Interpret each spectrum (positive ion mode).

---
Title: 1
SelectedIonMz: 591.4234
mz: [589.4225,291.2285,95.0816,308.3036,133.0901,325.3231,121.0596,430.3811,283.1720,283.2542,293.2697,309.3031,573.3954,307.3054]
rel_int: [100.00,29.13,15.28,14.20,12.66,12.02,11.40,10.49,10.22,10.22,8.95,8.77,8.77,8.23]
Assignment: Best ion formula, uncertain: C35H59O7+. This scan alone may not settle the call. Eluted at 30.4 min.

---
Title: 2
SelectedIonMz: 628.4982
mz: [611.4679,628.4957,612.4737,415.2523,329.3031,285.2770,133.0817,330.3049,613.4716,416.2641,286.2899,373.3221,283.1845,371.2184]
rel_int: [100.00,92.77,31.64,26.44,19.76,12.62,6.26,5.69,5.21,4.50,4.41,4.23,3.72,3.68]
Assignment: [M+NH4]+ of C32H66O10; a weak lead is CCCCCCCCCCCCCCOCCOCCOCCOCCOCCOCCOCCOCCOCCO or something close to it. Likely class: Organooxygen compounds. (p = 0.52). Eluted at 30.2 min.
Annotated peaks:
  285.2770 C18H37O2+
  329.3031 C20H41O3+
  415.2523 C18H39O10+
  611.4679 C32H67O10+
  628.4957 precursor
Candidates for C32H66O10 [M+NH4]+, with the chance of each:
  CCCCCCCCCCCCCCOCCOCCOCCOCCOCCOCCOCCOCCOCCO (0.52)
  not listed (0.48)

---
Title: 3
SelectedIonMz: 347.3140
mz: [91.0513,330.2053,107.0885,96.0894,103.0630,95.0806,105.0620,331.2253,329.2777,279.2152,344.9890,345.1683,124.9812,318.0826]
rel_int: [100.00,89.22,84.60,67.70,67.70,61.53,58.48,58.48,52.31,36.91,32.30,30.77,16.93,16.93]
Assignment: Best ion formula, uncertain: C20H43O4+. This scan alone may not settle the call. Some main peaks are unassigned, so the spectrum may be mixed. Eluted at 30.6 min.

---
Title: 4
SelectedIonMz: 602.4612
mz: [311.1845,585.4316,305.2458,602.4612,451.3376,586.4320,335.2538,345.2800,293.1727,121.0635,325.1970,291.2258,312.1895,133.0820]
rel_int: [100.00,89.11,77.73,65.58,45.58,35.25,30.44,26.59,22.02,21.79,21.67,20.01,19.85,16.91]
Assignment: Best ion formula, uncertain: C33H64NO8+. (p = 0.65). Eluted at 30.1 min.
Annotated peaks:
  121.0635 C8H9O+
  293.1727 C17H25O4+
  305.2458 C20H33O2+
  311.1845 C17H27O5+
  585.4316 C33H61O8+
  602.4612 precursor

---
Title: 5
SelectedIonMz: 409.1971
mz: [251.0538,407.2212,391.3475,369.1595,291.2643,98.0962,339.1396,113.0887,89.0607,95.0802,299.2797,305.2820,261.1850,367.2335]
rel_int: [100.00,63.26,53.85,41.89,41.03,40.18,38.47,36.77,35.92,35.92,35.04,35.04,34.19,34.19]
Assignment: Fragments with one fitting formula: 98.0962 C6H12N+, 89.0607 C4H9O2+. Possible markers: 89.0607 (polyethylene glycol unit). No confident formula. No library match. Eluted at 30.1 min.

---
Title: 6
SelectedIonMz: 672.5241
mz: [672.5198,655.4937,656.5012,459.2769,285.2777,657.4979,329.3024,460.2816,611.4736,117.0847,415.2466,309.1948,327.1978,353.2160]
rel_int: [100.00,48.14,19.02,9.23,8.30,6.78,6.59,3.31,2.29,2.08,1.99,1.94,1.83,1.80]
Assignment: [M+NH4]+ of C34H70O11; a weak lead is CCCCCCCCCCCCCCOCCOCCOCCOCCOCCOCCOCCOCCOCCOCCO or something close to it. Likely class: Organooxygen compounds. (p = 0.53). Eluted at 30.1 min.
Annotated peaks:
  285.2777 C18H37O2+
  329.3024 C20H41O3+
  459.2769 C20H43O11+
  611.4736 C32H67O10+
  655.4937 C34H71O11+
  672.5198 precursor
Candidates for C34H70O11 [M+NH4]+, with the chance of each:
  CCCCCCCCCCCCCCOCCOCCOCCOCCOCCOCCOCCOCCOCCOCCO (0.53)
  not listed (0.47)

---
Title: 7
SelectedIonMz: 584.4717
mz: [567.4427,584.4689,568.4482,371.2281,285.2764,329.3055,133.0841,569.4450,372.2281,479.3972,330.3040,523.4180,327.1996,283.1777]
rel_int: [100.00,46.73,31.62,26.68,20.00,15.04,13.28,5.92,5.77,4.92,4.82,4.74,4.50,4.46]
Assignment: [M+NH4]+ of C30H62O9; a weak lead is CCCCCCCCCCCCCCOCCOCCOCCOCCOCCOCCOCCOCCO or something close to it. Likely class: Organooxygen compounds. (p = 0.56). Eluted at 30.4 min.
Annotated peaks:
  133.0841 C6H13O3+
  285.2764 C18H37O2+
  327.1996 C14H31O8+
  371.2281 C16H35O9+
  479.3972 C26H55O7+
  523.4180 C28H59O8+
  567.4427 C30H63O9+
  584.4689 precursor
Candidates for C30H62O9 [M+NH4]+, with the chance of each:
  CCCCCCCCCCCCCCOCCOCCOCCOCCOCCOCCOCCOCCO (0.56)
  not listed (0.44)

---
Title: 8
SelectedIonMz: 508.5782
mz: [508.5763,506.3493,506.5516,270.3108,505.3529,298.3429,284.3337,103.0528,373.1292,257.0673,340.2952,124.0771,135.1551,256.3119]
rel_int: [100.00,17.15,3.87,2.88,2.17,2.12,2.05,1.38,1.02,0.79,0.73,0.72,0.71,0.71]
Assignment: Best ion formula, uncertain: C35H74N+. This scan alone may not settle the call. Eluted at 30.4 min.

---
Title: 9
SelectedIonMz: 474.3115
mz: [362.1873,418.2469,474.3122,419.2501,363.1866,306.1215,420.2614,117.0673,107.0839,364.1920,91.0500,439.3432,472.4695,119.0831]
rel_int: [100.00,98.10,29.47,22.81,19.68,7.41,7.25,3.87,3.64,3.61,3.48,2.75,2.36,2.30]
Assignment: Best ion formula, uncertain: C28H45NO3P+. (p = 0.53). Eluted at 30.8 min.
Annotated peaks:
  306.1215 C16H21NO3P+
  362.1873 C20H29NO3P+
  418.2469 C24H37NO3P+
  420.2614 C24H39NO3P+
  474.3122 precursor
Candidates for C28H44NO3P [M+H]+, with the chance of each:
  CC(C)(C)c1ccc(OP(N)(=O)Oc2ccc(C(C)(C)C)cc2C(C)(C)C)c(C(C)(C)C)c1 (in silico) (0.13)
  not listed (0.87)

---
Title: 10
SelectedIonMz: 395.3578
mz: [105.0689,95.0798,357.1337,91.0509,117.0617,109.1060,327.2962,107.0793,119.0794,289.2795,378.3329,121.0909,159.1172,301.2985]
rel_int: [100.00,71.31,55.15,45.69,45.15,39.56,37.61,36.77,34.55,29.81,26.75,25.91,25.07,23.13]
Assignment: Neutral losses: C5H8 to 327.2962. Fragments with one fitting formula: 119.0794 C4H11N2O2+, 107.0793 C3H11N2O2+. No confident formula. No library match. Eluted at 30.3 min.

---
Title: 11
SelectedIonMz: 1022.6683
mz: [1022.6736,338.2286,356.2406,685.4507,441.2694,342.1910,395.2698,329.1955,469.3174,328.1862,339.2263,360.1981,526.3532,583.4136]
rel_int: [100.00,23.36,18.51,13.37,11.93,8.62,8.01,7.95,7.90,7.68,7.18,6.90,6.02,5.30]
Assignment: Likely Surfactin B, CC(C)CCCCCCCCC1CC(=O)NC(CCC(=O)O)C(=O)NC(CC(C)C)C(=O)NC(CC(C)C)C(=O)NC(C(C)C)C(=O)NC(CC(=O)O)C(=O)NC(CC(C)C)C(=O)NC(CC(C)C)C(=O)O1 or a close isomer (C52H91N7O13, [M+H]+). Likely class: Peptidomimetics. (p = 0.75). Eluted at 30.3 min.
Candidates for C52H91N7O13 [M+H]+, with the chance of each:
  Surfactin B, CC(C)CCCCCCCCC1CC(=O)NC(CCC(=O)O)C(=O)NC(CC(C)C)C(=O)NC(CC(C)C)C(=O)NC(C(C)C)C(=O)NC(CC(=O)O)C(=O)NC(CC(C)C)C(=O)NC(CC(C)C)C(=O)O1 (0.43)
  Surfactin, CCCCCCCCCCCC1CC(=O)NC(CCC(=O)O)C(=O)NC(CC(C)C)C(=O)NC(CC(C)C)C(=O)NC(C(C)C)C(=O)NC(CC(=O)O)C(=O)NC(CC(C)C)C(=O)NC(CC(C)C)C(=O)O1 (0.05)
  not listed (0.52)

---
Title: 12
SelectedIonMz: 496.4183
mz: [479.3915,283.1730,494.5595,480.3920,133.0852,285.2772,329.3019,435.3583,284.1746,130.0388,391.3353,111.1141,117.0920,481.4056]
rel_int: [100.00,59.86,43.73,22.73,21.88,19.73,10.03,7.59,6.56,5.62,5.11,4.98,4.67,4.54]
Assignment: Ion C26H58NO7+, likely [M+NH4]+ of C26H54O7; structure open. Likely class: Organooxygen compounds. (p = 0.74). Eluted at 30.5 min.
Annotated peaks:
  117.0920 C6H13O2+
  283.1730 C12H27O7+
  391.3353 C22H47O5+
  479.3915 C26H55O7+
Candidates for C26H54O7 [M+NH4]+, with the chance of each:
  3,6,9,12,15,18-Hexaoxadotriacontan-1-ol, CCCCCCCCCCCCCCOCCOCCOCCOCCOCCOCCO (0.48)
  not listed (0.52)

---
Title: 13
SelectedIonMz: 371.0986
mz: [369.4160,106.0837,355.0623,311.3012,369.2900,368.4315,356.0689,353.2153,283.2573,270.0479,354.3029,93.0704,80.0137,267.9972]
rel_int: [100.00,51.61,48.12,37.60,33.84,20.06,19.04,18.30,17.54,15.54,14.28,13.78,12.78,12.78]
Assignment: Fragments with one fitting formula: 93.0704 C7H9+, 80.0137 C4H2NO+. No confident formula. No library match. Eluted at 30.2 min.

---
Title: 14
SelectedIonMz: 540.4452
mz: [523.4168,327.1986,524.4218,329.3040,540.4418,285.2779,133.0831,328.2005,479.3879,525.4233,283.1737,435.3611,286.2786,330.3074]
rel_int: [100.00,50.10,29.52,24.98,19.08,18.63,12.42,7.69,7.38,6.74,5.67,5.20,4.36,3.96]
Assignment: [M+NH4]+ of C28H58O8; a weak lead is CCCCCCCCCCCCCCOCCOCCOCCOCCOCCOCCOCCO or something close to it. Likely class: Organooxygen compounds. (p = 0.66). Eluted at 30.5 min.
Annotated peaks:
  283.1737 C12H27O7+
  285.2779 C18H37O2+
  327.1986 C14H31O8+
  435.3611 C24H51O6+
  479.3879 C26H55O7+
  523.4168 C28H59O8+
  540.4418 precursor
Candidates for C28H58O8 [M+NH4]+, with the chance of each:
  CCCCCCCCCCCCCCOCCOCCOCCOCCOCCOCCOCCO (0.66)
  not listed (0.34)

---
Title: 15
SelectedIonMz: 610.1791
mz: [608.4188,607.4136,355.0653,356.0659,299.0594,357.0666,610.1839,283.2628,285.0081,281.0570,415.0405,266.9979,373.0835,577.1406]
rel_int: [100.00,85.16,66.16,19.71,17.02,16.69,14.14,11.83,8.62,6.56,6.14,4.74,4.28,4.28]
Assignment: Likely siloxane background ion. This scan alone may not settle the call. (p = 0.71). Eluted at 30.5 min.

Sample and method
Organism: Bacteria (unidentified marine isolate)
Acquired on: micrOTOF-Q II
Material: bacterial culture extract
Extract: ethyl acetate
Medium: A1 liquid medium
Insecticidal activity class: C
Method: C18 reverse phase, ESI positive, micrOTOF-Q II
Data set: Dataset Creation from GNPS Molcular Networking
